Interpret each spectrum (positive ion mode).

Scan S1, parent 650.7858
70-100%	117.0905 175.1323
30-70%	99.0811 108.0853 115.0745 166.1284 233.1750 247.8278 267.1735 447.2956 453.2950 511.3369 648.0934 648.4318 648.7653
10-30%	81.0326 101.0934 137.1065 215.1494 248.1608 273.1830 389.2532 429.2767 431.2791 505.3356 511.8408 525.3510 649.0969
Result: Small ions: 137.1065 C8H13N2+. It comes off at 540 s.

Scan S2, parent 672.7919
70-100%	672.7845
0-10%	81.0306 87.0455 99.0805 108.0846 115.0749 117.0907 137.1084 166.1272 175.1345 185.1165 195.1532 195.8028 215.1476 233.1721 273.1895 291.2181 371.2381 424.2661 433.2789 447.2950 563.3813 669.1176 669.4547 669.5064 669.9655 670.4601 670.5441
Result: Small ions: 117.0907 C6H13O2+, 99.0805 C6H11O+. It comes off at 536 s.

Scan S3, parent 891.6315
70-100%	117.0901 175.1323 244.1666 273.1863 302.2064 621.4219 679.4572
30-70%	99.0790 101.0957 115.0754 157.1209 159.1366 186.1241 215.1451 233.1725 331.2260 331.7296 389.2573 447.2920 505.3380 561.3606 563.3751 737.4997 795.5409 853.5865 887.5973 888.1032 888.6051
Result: Small ions: 115.0754 C6H11O2+. It comes off at 538 s.

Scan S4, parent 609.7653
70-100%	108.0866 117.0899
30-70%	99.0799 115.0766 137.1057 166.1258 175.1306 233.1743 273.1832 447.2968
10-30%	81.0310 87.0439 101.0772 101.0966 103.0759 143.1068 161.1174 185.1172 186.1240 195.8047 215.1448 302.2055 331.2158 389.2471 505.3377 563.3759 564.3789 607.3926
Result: Small ions: 161.1174 C8H17O3+, 143.1068 C8H15O2+, 103.0759 C5H11O2+, 101.0966 C6H13O+, 87.0439 C4H7O2+. It comes off at 533 s.

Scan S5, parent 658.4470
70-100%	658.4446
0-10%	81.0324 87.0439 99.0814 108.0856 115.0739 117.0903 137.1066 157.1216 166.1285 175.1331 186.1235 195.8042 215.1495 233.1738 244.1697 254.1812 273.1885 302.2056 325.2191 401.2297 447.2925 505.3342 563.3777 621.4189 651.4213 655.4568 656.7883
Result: Small ions: 137.1066 C8H13N2+, 87.0439 C4H7O2+. It comes off at 541 s.

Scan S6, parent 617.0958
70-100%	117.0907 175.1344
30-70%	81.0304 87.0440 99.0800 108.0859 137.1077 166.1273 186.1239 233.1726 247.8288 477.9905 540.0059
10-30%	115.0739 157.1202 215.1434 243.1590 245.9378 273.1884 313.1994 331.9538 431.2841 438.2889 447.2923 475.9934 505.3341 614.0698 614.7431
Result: Small ions: 137.1077 C8H13N2+, 117.0907 C6H13O2+, 87.0440 C4H7O2+. It comes off at 534 s.

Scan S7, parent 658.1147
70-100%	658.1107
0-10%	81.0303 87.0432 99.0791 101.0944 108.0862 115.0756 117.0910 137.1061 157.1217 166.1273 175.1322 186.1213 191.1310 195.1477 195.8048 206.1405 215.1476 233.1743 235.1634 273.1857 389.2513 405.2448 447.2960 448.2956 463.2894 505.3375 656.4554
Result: Small ions: 117.0910 C6H13O2+, 115.0756 C6H11O2+, 87.0432 C4H7O2+. It comes off at 540 s.

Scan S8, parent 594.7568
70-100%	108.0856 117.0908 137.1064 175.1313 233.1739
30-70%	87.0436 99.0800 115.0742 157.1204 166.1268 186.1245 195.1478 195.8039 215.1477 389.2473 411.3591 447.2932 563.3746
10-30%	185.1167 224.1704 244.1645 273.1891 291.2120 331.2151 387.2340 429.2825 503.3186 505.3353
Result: Small ions: 137.1064 C8H13N2+, 117.0908 C6H13O2+, 87.0436 C4H7O2+. It comes off at 539 s.

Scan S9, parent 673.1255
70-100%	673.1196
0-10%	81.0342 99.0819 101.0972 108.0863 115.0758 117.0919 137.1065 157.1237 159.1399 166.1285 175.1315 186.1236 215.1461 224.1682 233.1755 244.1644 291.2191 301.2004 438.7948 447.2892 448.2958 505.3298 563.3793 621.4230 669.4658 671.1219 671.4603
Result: Small ions: 137.1065 C8H13N2+, 115.0758 C6H11O2+. It comes off at 538 s.

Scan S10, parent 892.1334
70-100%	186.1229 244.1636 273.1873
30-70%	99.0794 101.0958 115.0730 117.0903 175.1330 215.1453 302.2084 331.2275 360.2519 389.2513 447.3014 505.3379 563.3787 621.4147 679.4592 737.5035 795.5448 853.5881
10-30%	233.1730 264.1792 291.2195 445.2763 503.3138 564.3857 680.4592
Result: Small ions: 101.0958 C6H13O+. It comes off at 536 s.

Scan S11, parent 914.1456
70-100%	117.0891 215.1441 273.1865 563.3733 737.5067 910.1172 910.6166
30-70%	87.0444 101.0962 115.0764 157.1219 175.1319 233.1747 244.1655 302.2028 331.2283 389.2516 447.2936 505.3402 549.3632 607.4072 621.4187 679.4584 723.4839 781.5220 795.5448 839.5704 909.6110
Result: Small ions: 157.1219 C9H17O2+, 101.0962 C6H13O+, 87.0444 C4H7O2+. It comes off at 536 s.

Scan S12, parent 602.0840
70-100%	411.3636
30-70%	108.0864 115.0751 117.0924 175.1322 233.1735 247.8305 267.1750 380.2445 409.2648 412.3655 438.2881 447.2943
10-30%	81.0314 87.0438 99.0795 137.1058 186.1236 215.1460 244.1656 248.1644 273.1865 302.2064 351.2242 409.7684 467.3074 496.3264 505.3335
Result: Small ions: 115.0751 C6H11O2+, 87.0438 C4H7O2+. It comes off at 539 s.

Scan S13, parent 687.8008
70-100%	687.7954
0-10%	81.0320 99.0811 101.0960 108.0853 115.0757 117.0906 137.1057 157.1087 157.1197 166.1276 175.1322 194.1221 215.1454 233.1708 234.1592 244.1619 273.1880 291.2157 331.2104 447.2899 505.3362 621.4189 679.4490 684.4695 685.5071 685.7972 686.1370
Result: Small ions: 115.0757 C6H11O2+, 101.0960 C6H13O+. It comes off at 534 s.

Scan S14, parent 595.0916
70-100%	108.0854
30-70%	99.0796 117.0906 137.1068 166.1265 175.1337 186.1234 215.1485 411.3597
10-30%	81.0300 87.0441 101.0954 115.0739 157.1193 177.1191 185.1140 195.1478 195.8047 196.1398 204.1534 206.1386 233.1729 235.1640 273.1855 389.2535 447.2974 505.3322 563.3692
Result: Small ions: 137.1068 C8H13N2+, 87.0441 C4H7O2+. It comes off at 538 s.

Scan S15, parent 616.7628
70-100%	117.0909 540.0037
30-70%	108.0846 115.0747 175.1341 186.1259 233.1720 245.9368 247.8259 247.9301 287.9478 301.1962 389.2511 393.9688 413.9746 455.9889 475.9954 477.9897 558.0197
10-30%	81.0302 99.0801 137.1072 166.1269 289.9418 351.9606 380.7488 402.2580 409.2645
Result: Reads as inorganic or metal-containing ion. A better scan would help confirm this. It comes off at 533 s.

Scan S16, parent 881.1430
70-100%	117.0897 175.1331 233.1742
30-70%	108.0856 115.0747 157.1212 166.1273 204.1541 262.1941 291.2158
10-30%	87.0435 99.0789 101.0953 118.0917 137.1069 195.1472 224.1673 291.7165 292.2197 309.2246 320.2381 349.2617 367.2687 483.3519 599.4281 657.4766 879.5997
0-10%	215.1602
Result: Small ions: 137.1069 C8H13N2+, 87.0435 C4H7O2+. It comes off at 539 s.

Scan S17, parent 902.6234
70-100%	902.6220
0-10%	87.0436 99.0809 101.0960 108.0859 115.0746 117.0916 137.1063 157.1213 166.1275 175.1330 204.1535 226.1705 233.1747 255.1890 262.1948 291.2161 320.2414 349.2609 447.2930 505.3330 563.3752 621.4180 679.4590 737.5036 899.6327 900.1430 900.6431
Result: Small ions: 101.0960 C6H13O+, 99.0809 C6H11O+, 87.0436 C4H7O2+. It comes off at 538 s.

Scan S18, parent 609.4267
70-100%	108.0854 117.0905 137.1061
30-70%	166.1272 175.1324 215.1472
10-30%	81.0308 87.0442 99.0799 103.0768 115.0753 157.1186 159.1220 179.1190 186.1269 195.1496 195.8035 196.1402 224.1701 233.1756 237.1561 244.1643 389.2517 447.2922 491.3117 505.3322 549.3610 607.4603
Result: Small ions: 115.0753 C6H11O2+, 87.0442 C4H7O2+. It comes off at 535 s.

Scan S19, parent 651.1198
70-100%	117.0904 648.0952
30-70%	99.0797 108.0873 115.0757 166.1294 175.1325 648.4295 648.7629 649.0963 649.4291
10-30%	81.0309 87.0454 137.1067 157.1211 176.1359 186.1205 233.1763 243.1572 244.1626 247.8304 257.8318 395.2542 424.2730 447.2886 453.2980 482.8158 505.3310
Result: Small ions: 137.1067 C8H13N2+, 115.0757 C6H11O2+. It comes off at 540 s.
